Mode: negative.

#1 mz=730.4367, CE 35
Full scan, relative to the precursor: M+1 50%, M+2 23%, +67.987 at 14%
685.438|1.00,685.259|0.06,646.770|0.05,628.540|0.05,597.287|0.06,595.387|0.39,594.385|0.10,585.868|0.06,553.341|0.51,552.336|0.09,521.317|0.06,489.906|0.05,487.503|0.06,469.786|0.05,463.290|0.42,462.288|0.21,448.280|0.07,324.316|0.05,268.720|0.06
Formula candidates: C37H64NO13- 0.47. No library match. Retention time: 8.8 min.

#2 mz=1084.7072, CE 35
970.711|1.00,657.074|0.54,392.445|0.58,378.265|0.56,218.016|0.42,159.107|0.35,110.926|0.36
Best ion formula, uncertain: C56H103NNaO17-. This ion alone may not settle the call. Estimated probability 0.82. Retention time: 8.8 min.
Annotated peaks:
218.016 C3H8NO10-

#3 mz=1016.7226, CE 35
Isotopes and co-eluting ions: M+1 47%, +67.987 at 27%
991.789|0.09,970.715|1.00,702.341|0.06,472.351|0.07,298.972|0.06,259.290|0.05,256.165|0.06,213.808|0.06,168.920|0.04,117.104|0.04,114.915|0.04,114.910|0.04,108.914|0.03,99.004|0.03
Ion formula C55H102NO15-; adduct and structure open. A better scan would help confirm this. Estimated probability 0.97. Retention time: 8.8 min.
Annotated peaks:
970.715 C54H100NO13- loss of CH2O2

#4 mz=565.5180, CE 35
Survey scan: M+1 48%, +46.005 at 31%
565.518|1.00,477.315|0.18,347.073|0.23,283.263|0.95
Ion C36H69O4-, likely [M-H]- of C36H70O4; structure open. Estimated probability 0.85. Retention time: 8.8 min.
Structure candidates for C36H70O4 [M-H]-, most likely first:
2-octadecanoyloxyoctadecanoic acid, CCCCCCCCCCCCCCCCCC(=O)OC(CCCCCCCCCCCCCCCC)C(=O)O 18%
CCCCCCCCCCCCCCCCCC(=O)OC(CCCCCC)CCCCCCCCCCC(=O)O 7%
10-octadecanoyloxyoctadecanoic acid, CCCCCCCCCCCCCCCCCC(=O)OC(CCCCCCCC)CCCCCCCCC(=O)O 7%
17-octadecanoyloxyoctadecanoic acid, CCCCCCCCCCCCCCCCCC(=O)OC(C)CCCCCCCCCCCCCCCC(=O)O 6%
3-octadecanoyloxyoctadecanoic acid, CCCCCCCCCCCCCCCCCC(=O)OC(CCCCCCCCCCCCCCC)CC(=O)O 5%
something else 57%
Annotated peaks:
283.263 C18H35O2-
565.518 C36H69O4- precursor

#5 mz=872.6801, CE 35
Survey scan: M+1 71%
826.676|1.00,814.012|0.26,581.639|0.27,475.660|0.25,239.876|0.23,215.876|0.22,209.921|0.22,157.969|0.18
Best ion formula, uncertain: C49H94NO11-. Retention time: 8.8 min.

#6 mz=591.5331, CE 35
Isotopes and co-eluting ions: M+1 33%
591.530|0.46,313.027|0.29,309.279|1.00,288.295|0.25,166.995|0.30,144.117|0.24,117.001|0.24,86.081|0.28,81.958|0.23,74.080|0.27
Best ion formula, uncertain: C38H71O4-. Retention time: 8.8 min.

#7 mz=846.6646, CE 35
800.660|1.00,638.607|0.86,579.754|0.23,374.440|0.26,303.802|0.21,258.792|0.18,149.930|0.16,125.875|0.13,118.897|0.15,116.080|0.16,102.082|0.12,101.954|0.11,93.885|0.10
Best ion formula, uncertain: C47H92NO11-. A better scan would help confirm this. Estimated probability 0.72. Retention time: 8.8 min.
Annotated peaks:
638.607 C40H80NO4-
800.660 C46H90NO9- loss of CH2O2

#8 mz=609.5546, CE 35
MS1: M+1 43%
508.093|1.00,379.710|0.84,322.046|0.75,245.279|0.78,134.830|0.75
Best ion formula, uncertain: C37H73N2O4-. A better scan would help confirm this. Much of the strong signal is not assigned to this ion. Retention time: 8.8 min.

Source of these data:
Source: Homo sapiens
MS platform: Obitrap ID-X Tribrid
Clinical group: deceased body donor
Material: tibial bone
Method: HILIC, negative ESI, metabolomics
Decomposition stage: Skeletonised
Time: 790 days post-mortem
Study: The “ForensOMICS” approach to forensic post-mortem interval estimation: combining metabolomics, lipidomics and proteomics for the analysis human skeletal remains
